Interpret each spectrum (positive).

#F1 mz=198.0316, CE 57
strong (>30%): 114.0107 [C5H5ClN+] 170.0004 [C7H5ClNO2+] 170.0365 [C8H9ClNO+] 198.0317 [precursor]
medium (5-30%): 55.0548 [C4H7+] 69.0703 70.0656 71.0689 72.0813 73.0846 78.0344 [C5H4N+] 80.0136 [C4H2NO+] 83.0859 86.9999 [C4H4Cl+] 135.0678 [C8H9NO+•] 142.0058 [C6H5ClNO+] 170.1376 180.0202
Interpretation: Best ion formula, uncertain: C9H9ClNO2+. The spectrum may be mixed. It comes off at 0.4 min.

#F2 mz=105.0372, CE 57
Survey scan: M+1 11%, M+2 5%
strong (>30%): 88.0345 90.0138 105.0372 [precursor]
medium (5-30%): 62.9905 [CH3OS+] 65.0061 [CH5OS+] 73.0112 [C3H5S+]
weak (<5%): 58.9956 72.0034 87.0271
Interpretation: Likely formula C4H8OS ([M+H]+, ion C4H9OS+). It comes off at 0.5 min.

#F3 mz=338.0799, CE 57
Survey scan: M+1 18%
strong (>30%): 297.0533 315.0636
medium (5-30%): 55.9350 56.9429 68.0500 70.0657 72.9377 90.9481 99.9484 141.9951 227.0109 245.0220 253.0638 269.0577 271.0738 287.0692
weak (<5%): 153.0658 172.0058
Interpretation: Reads as iron adduct ion (FeC13H20N3O4+). It comes off at 0.5 min.

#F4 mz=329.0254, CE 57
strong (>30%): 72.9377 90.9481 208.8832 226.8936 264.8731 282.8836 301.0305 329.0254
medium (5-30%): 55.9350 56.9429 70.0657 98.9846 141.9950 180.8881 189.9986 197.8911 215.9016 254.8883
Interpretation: Reads as inorganic or metal-containing ion. The spectrum may be mixed. It comes off at 0.5 min.

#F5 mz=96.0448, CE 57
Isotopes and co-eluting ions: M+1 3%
strong (>30%): 96.0448 [precursor]
medium (5-30%): 68.0501 [C4H6N+]
weak (<5%): 54.9475 78.0342 [C5H4N+]
Interpretation: [M+H]+ of C5H5NO; best candidate, uncertain: 3-hydroxypyridine, Oc1cccnc1. It comes off at 0.5 min.
Structure candidates for C5H5NO [M+H]+, most likely first: 3-hydroxypyridine, Oc1cccnc1 0.52; 4-Pyridinol, O=c1cc[nH]cc1 0.10; not listed 0.38

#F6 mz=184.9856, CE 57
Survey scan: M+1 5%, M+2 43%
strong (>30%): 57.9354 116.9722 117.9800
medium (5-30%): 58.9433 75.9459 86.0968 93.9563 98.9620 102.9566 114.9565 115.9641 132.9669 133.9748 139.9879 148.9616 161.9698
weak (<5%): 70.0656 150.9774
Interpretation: Reads as inorganic or metal-containing ion. It comes off at 0.5 min.

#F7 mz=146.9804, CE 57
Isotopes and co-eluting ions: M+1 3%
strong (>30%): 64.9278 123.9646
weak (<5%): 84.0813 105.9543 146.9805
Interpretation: Reads as inorganic or metal-containing ion. It comes off at 0.5 min.

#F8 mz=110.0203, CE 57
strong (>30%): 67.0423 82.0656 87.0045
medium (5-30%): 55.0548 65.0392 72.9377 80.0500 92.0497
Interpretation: Reads as magnesium adduct ion (MgC2H4N3O+). A better scan would help confirm this. The spectrum may be mixed. It comes off at 0.5 min.

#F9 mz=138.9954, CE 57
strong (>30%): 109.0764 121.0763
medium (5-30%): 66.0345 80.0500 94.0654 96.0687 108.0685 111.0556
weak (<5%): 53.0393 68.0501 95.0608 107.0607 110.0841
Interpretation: No confident formula. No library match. The spectrum may be mixed. It comes off at 0.5 min.

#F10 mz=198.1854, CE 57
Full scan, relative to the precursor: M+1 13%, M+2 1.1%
strong (>30%): 198.1855 [precursor]
medium (5-30%): 55.0548 [C4H7+] 70.0657 [C4H8N+] 71.0690
weak (<5%): 57.0705 [C4H9+] 69.0704 [C5H9+] 72.0813 [C4H10N+] 72.9377 73.0847 82.0656 [C5H8N+] 83.0861 [C6H11+] 97.1015 [C7H13+] 98.0603 [C5H8NO+] 99.0640 100.0761 [C5H10NO+] 125.1163 153.1021 170.1370
Interpretation: [M+H]+ of C12H23NO; best candidate, uncertain: Azacyclotridecan-2-one, O=C1CCCCCCCCCCCN1. It comes off at 0.5 min.
Structure candidates, most likely first: Azacyclotridecan-2-one, O=C1CCCCCCCCCCCN1 as [M+H]+ 0.59; 5-aminododecanoic acid, CCCCCCCC(N)CCCC(=O)O as [M+H-H2O]+ 0.03; not listed 0.38

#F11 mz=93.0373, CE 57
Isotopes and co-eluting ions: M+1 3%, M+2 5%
strong (>30%): 65.0062 [CH5OS+] 93.0373 [precursor]
medium (5-30%): 59.9670
Interpretation: [M+H]+ of C3H8OS; best candidate, uncertain: 1-methylsulfinylethane, CCS(C)=O. It comes off at 0.5 min.
Structure candidates for C3H8OS [M+H]+, most likely first: 1-methylsulfinylethane, CCS(C)=O 0.51; not listed 0.49

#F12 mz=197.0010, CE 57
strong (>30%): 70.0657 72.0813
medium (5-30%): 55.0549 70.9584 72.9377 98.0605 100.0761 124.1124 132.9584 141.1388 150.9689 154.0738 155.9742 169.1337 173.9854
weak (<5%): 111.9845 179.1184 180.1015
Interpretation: No confident formula. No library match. The spectrum may be mixed. It comes off at 0.5 min.

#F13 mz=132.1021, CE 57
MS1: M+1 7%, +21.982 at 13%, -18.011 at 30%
strong (>30%): 86.0969 [C5H12N+]
medium (5-30%): 69.0704 [C5H9+]
Interpretation: Likely formula C6H13NO2 ([M+H]+, ion C6H14NO2+). Likely class: Carboxylic acids and derivatives. It comes off at 0.5 min.
Structure candidates for C6H13NO2 [M+H]+, most likely first: Norleucine, CCCCC(N)C(=O)O 0.30; Leucine, CC(C)CC(N)C(=O)O 0.08; not listed 0.62

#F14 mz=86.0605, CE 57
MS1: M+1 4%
strong (>30%): 86.0605 [precursor]
medium (5-30%): 69.0341 [C4H5O+]
weak (<5%): 68.0501 [C4H6N+] 69.0704
Interpretation: [M+H]+ of C4H7NO; a weak lead is 2-Pyrrolidinone, OC1=NCCC1 or something close to it. It comes off at 0.5 min.
Structure candidates, most likely first: 2-Pyrrolidinone, OC1=NCCC1 as [M+H]+ 0.44; gamma-Aminobutyric acid, NCCCC(=O)O as [M+H-H2O]+ 0.05; not listed 0.51

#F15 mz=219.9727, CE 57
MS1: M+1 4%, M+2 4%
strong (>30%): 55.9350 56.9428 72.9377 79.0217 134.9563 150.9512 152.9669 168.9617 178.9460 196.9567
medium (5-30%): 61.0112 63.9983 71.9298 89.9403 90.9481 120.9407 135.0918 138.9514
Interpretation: Reads as inorganic or metal-containing ion. It comes off at 0.5 min.

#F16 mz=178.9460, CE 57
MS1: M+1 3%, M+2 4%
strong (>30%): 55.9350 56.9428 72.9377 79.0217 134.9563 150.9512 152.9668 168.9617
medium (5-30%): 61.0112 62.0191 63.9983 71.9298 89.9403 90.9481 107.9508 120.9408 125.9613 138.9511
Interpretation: Reads as inorganic or metal-containing ion. It comes off at 0.6 min.

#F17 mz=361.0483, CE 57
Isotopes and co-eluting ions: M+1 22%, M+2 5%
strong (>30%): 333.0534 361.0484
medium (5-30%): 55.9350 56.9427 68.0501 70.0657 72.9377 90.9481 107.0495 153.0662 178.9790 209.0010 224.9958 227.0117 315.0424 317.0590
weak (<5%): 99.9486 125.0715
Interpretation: Reads as iron adduct ion (FeC15H17N2O5+). It comes off at 0.6 min.

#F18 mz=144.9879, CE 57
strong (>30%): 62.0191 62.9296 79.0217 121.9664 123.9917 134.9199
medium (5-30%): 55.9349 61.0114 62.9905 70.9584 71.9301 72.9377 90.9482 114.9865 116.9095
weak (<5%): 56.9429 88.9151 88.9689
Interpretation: Reads as inorganic or metal-containing ion. It comes off at 0.6 min.

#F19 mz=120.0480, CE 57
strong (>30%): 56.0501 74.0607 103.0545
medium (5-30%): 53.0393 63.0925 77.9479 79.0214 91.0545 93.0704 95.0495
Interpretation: The ion is C4H10NOS+. Another ion of the same compound would help confirm this. It comes off at 0.6 min.

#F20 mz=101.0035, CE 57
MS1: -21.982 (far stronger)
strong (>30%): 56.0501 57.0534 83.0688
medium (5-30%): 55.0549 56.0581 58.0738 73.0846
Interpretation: Best ion formula, uncertain: C2H6NaOS+. Another ion of the same compound would help confirm this. It comes off at 0.6 min.

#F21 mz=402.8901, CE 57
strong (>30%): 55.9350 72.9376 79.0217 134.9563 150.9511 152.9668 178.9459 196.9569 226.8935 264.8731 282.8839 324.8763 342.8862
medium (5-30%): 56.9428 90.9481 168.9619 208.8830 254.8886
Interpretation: Reads as inorganic or metal-containing ion. It comes off at 0.6 min.

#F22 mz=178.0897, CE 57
strong (>30%): 100.0761 [C5H10NO+]
medium (5-30%): 55.9350 55.9459 56.0501 [C3H6N+] 56.9430 61.0114 [C2H5S+] 72.9376 79.0217 [C2H7OS+] 90.9484 133.9594 134.9565 150.9510 151.9702 152.9666 168.9615
weak (<5%): 54.9382 63.9984 118.9677
Interpretation: Likely formula C7H15NO2S ([M+H]+, ion C7H16NO2S+). A better scan would help confirm this. It comes off at 0.6 min.

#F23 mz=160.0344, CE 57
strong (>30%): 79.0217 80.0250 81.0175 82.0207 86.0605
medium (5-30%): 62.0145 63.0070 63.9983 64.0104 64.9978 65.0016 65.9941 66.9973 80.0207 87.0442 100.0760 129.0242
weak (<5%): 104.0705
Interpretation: By mass alone: 80.0250 C3H2N3+. No confident formula. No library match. It comes off at 0.6 min.

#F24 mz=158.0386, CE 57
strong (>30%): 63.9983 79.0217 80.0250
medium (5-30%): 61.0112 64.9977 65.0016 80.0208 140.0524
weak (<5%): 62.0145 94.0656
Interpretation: The ion is C4H13O2S2+. The selected precursor is its M+1 isotope peak. It comes off at 0.6 min.

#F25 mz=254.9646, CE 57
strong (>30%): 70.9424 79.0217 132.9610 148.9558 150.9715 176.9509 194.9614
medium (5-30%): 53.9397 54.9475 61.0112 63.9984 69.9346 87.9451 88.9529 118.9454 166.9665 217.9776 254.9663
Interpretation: Reads as inorganic or metal-containing ion. It comes off at 0.6 min.

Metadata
Mass spectrometer: Thermo Q Exactive HF hybrid Orbitrap
Preparation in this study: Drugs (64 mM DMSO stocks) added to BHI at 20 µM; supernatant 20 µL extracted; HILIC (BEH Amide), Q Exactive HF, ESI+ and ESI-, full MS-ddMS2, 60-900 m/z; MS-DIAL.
Sample metadata: dose: 20 µM; run type: medium control; treatment: Mosapridecitrate; medium: Brain Heart Infusion; material: bacterial growth medium
Data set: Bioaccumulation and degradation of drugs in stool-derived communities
